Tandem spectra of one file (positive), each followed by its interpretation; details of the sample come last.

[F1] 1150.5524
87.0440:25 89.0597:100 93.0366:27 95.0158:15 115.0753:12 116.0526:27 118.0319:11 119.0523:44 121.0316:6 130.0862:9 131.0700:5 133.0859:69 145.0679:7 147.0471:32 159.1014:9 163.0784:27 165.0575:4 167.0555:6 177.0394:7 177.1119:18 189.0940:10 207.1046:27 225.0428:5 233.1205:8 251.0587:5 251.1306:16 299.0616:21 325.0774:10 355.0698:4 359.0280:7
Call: Low-mass fragments fit 115.0753 C6H11O2+, 89.0597 C4H9O2+, 87.0440 C4H7O2+. Possible markers: 89.0597 (polyethylene glycol unit). No formula scored well. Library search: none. Elutes at 9.6 min.

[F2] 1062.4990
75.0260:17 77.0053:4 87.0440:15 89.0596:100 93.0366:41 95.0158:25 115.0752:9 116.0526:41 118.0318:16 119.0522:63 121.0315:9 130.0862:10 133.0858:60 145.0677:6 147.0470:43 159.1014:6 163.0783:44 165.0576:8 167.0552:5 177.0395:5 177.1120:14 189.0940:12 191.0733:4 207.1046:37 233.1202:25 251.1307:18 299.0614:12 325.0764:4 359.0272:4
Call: Low-mass fragments fit 130.0862 C6H12NO2+, 89.0596 C4H9O2+, 87.0440 C4H7O2+. Possible markers: 89.0596 (polyethylene glycol unit). No formula scored well. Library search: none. Elutes at 9.6 min.

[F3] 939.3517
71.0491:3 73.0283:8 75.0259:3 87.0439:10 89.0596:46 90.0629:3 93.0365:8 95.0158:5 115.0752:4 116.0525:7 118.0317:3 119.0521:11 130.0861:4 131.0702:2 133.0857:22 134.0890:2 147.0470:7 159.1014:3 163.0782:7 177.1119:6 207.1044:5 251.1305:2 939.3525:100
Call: Low-mass fragments fit 89.0596 C4H9O2+, 87.0439 C4H7O2+, 73.0283 C3H5O2+. Possible markers: 89.0596 (polyethylene glycol unit). No formula scored well. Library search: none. Elutes at 9.4 min.

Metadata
Source given for the study: built environment
Mass spectrometer: Q Exactive
Study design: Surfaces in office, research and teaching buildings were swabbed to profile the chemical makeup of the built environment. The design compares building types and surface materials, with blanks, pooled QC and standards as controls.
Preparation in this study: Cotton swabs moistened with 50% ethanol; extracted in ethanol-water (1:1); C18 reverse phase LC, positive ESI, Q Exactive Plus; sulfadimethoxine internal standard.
Setting: research building
Method: C18 positive ESI Q Exactive Plus
Material: metal surface swab
Surface location: WomensRestroom_DoorHandle
Extract: 50% ethanol
Title: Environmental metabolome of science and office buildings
